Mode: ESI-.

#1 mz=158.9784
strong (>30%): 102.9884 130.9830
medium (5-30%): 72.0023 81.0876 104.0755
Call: Reads as magnesium adduct ion (MgC3H3O6-). A better scan would help confirm this. Observed at 226 s. Collision energy 35.

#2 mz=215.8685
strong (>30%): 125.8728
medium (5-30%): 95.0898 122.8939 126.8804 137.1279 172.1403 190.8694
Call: Reads as inorganic or metal-containing ion. A better scan would help confirm this. Observed at 226 s. Collision energy 35.

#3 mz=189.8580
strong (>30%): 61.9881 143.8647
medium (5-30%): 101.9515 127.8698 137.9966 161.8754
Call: Reads as inorganic or metal-containing ion. A better scan would help confirm this. Observed at 226 s. Collision energy 35.

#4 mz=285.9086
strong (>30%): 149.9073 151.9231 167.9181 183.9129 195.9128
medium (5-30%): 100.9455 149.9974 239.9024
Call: Reads as inorganic or metal-containing ion. Observed at 226 s. Collision energy 35.

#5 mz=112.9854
strong (>30%): 68.9955 [CF3- (CO2 lost)]
weak (<5%): 79.9918 84.9902 112.9851 [C2F3O2- (precursor)]
Call: Tentatively Trifluoroacetic acid, O=C(O)C(F)(F)F (C2HF3O2, [M-H]-). Observed at 226 s. Collision energy 35.
Chance of each structure for C2HF3O2 [M-H]-: Trifluoroacetic acid, O=C(O)C(F)(F)F 0.51; other 0.49

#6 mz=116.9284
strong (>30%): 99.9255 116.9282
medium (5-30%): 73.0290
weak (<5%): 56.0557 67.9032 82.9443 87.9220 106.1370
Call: Reads as inorganic or metal-containing ion. Observed at 227 s. Collision energy 35.

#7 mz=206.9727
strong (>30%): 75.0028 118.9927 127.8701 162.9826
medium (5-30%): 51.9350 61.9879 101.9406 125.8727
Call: Reads as inorganic or metal-containing ion. Observed at 227 s. Collision energy 35.

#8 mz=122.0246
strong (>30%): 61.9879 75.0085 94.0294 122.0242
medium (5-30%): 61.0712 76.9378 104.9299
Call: Ion formula probably C6H4NO2-. A better scan would help confirm this. Much of the strong signal is not assigned to this ion. Observed at 227 s. Collision energy 35.

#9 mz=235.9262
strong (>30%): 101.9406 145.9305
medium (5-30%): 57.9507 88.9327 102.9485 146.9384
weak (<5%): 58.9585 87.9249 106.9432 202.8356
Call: Reads as inorganic or metal-containing ion. Observed at 228 s. Collision energy 35.

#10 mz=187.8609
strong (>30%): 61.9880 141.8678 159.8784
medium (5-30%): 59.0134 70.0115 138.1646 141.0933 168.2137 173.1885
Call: Reads as inorganic or metal-containing ion. A better scan would help confirm this. Observed at 228 s. Collision energy 35.

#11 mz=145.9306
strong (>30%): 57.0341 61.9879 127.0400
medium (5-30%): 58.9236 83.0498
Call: Reads as inorganic or metal-containing ion. A better scan would help confirm this. Observed at 229 s. Collision energy 35.

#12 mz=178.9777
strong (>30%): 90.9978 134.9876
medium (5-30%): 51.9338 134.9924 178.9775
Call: Reads as inorganic or metal-containing ion. A better scan would help confirm this. Observed at 229 s. Collision energy 35.

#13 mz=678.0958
strong (>30%): 78.9587 [O3P-] 111.0195 [C4H3N2O2-] 158.9245 272.9568 [C5H7O9P2-] 282.0384 [C8H13NO8P-] 354.0589 [C11H17NO10P-] 384.9836 402.9940 678.0953 [C20H30N3O19P2- (precursor)]
medium (5-30%): 560.0056
Call: The ion is C20H30N3O19P2-. Observed at 229 s. Collision energy 35.

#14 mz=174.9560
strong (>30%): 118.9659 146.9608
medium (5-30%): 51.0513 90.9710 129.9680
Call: Reads as calcium adduct ion (CaC3H3O6-). Observed at 230 s. Collision energy 35.

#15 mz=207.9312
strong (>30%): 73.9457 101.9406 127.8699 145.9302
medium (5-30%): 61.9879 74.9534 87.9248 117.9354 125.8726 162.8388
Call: Reads as inorganic or metal-containing ion. Observed at 230 s. Collision energy 35.

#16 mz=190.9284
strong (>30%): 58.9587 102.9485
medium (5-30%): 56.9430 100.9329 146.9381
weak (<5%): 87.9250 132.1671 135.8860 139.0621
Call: Reads as inorganic or metal-containing ion. Observed at 230 s. Collision energy 35.

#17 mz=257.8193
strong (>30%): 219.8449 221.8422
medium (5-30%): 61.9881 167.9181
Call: Reads as inorganic or metal-containing ion. Observed at 230 s. Collision energy 35.

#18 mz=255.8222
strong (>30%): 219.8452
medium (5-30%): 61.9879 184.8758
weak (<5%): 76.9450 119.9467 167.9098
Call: Reads as inorganic or metal-containing ion. Observed at 230 s. Collision energy 35.

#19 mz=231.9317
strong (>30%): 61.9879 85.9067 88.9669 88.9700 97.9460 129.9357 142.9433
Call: Reads as inorganic or metal-containing ion. Observed at 231 s. Collision energy 35.

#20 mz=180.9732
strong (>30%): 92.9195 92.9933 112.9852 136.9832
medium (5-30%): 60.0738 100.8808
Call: Reads as inorganic or metal-containing ion. Observed at 231 s. Collision energy 35.

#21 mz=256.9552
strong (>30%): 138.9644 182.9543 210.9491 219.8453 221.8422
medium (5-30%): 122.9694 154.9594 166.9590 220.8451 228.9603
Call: Reads as inorganic or metal-containing ion. Observed at 231 s. Collision energy 35.

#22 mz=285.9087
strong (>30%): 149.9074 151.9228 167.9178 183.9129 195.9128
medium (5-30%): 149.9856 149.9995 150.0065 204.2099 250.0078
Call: Reads as inorganic or metal-containing ion. Observed at 231 s. Collision energy 35.

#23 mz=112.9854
strong (>30%): 68.9955 [CF3- (CO2 lost)]
weak (<5%): 52.0041 59.0617 59.0834 68.0439 84.9902 112.9850 [C2F3O2- (precursor)]
Call: Ion formula probably C2F3O2-. Observed at 232 s. Collision energy 35.
Chance of each structure for C2HF3O2 [M-H]-: Trifluoroacetic acid, O=C(O)C(F)(F)F 0.50; other 0.50

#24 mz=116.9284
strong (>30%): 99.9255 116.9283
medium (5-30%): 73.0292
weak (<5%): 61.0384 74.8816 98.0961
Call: Reads as inorganic or metal-containing ion. Observed at 232 s. Collision energy 35.

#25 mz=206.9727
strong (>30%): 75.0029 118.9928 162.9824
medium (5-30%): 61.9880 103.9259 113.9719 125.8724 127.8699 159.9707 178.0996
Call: Reads as inorganic or metal-containing ion. Observed at 232 s. Collision energy 35.

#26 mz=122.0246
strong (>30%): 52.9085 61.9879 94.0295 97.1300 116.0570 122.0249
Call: Ion formula probably C6H4NO2-. A better scan would help confirm this. Much of the strong signal is not assigned to this ion. Observed at 233 s. Collision energy 35.

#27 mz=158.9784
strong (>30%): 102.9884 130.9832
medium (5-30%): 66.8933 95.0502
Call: Reads as magnesium adduct ion (MgC3H3O6-). A better scan would help confirm this. Observed at 233 s. Collision energy 35.

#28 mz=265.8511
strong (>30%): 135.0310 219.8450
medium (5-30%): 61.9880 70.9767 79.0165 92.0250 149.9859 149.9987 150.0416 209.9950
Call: Reads as inorganic or metal-containing ion. A better scan would help confirm this. Observed at 233 s. Collision energy 35.

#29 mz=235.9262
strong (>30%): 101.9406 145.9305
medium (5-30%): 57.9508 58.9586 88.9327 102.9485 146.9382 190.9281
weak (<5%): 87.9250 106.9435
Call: Reads as inorganic or metal-containing ion. Observed at 234 s. Collision energy 35.

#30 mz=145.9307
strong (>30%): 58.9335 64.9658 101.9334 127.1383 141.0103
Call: Reads as inorganic or metal-containing ion. A better scan would help confirm this. Observed at 234 s. Collision energy 35.

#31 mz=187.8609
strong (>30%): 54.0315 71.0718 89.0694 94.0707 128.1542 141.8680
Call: Reads as inorganic or metal-containing ion. A better scan would help confirm this. Observed at 234 s. Collision energy 35.

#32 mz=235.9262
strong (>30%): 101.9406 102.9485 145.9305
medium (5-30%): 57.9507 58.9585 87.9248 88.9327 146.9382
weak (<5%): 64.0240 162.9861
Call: Reads as inorganic or metal-containing ion. Observed at 239 s. Collision energy 35.

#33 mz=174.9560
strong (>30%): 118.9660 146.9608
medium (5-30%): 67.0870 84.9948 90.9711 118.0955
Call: Reads as calcium adduct ion (CaC3H3O6-). Observed at 241 s. Collision energy 35.

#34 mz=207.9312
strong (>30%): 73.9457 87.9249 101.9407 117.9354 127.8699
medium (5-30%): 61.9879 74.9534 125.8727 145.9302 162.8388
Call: Reads as inorganic or metal-containing ion. Observed at 242 s. Collision energy 35.

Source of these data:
Species: Vibrio cholerae
MS platform: Thermo Fusion Orbitrap
Material: bacterial cells
Method: rp neg
Strain: N16961 background
Run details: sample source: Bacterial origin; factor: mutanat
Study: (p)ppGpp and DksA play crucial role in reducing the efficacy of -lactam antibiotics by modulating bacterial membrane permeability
